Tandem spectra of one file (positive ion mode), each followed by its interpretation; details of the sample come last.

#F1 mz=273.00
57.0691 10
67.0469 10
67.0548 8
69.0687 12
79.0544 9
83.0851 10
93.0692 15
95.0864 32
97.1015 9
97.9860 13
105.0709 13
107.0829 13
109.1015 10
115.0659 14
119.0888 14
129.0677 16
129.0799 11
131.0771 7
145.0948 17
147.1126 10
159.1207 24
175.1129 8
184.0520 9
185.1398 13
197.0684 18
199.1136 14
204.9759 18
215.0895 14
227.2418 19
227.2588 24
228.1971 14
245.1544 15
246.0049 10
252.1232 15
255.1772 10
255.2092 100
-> Reads as inorganic or metal-containing ion. A better scan would help confirm this. Estimated probability 0.78. tR 780 s.

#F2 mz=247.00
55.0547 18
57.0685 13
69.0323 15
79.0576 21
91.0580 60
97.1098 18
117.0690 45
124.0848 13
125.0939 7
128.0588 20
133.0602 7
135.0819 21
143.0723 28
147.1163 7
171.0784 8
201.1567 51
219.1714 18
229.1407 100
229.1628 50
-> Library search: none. No formula scored well. Fragments with one fitting formula: 55.0547 C4H7+. tR 779 s.

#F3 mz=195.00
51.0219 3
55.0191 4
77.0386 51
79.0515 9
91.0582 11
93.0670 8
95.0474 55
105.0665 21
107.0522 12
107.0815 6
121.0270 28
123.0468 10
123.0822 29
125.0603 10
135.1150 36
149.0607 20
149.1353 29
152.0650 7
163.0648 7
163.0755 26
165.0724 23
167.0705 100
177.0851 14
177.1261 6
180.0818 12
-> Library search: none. No formula scored well. tR 779 s.

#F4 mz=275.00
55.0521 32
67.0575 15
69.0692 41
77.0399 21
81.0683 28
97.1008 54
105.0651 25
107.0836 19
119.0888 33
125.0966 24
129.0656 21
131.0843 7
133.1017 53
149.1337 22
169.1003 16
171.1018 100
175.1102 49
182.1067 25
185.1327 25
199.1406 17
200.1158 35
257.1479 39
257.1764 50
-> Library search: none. No formula scored well. tR 779 s.

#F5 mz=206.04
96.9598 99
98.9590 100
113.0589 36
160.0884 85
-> Reads as siloxane background ion. A better scan would help confirm this. Estimated probability 0.93. tR 780 s.

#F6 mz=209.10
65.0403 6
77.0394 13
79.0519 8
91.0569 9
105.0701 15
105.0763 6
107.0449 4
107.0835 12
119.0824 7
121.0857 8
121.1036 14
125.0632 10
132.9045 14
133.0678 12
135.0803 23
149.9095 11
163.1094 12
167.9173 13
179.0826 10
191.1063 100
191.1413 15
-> Reads as inorganic or metal-containing ion. A better scan would help confirm this. Estimated probability 0.78. tR 779 s.

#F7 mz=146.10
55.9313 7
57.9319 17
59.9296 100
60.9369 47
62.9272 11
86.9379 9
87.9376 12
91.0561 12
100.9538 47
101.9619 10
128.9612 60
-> Reads as inorganic or metal-containing ion. Estimated probability 0.80. tR 781 s.

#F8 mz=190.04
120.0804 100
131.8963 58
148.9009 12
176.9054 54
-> Reads as inorganic or metal-containing ion. A better scan would help confirm this. Estimated probability 0.78. tR 780 s.

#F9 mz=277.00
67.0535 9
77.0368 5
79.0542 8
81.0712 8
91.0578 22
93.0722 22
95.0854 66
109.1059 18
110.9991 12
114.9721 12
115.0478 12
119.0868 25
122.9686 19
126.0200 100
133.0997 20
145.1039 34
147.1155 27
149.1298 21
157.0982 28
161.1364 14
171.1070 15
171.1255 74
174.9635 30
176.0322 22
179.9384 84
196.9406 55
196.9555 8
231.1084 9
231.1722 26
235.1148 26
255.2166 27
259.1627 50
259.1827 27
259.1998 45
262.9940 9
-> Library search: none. No formula scored well. Fragments with one fitting formula: 79.0542 C6H7+. tR 779 s.

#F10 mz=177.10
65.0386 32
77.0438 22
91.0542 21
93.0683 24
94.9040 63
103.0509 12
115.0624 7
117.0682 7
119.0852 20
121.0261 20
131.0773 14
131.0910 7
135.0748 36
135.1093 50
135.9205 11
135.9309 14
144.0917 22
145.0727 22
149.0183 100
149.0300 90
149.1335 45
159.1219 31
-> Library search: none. No formula scored well. Fragments with one fitting formula: 119.0852 C9H11+, 65.0386 C5H5+. tR 781 s.

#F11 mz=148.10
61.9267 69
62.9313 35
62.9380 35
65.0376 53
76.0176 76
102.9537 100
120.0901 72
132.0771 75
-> Reads as inorganic or metal-containing ion. A better scan would help confirm this. Estimated probability 0.78. tR 780 s.

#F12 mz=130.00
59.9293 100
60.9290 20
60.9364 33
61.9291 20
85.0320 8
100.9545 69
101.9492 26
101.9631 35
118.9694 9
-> Reads as inorganic or metal-containing ion. Estimated probability 0.80. tR 779 s.

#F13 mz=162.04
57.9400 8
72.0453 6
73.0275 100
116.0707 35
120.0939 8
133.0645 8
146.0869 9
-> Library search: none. No formula scored well. tR 780 s.

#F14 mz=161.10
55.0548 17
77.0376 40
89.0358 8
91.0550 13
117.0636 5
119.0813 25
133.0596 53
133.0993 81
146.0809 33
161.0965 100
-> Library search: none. No formula scored well. tR 781 s.

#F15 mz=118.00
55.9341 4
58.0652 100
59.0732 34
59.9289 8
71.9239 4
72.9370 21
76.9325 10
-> Reads as inorganic or metal-containing ion. A better scan would help confirm this. Estimated probability 0.78. tR 781 s.

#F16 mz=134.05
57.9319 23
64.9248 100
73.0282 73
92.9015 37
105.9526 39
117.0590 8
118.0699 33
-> Reads as inorganic or metal-containing ion. A better scan would help confirm this. Estimated probability 0.78. tR 780 s.

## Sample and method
Source: Mus musculus
MS platform: ABI Sciex 5600 TripleTOF
Preparation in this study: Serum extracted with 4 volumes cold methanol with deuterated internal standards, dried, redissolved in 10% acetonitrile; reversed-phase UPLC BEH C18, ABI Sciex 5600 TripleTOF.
Treatment: none (chow diet)
Material: serum
Genotype: Ahr heterozygous (Ahr+/-)
Run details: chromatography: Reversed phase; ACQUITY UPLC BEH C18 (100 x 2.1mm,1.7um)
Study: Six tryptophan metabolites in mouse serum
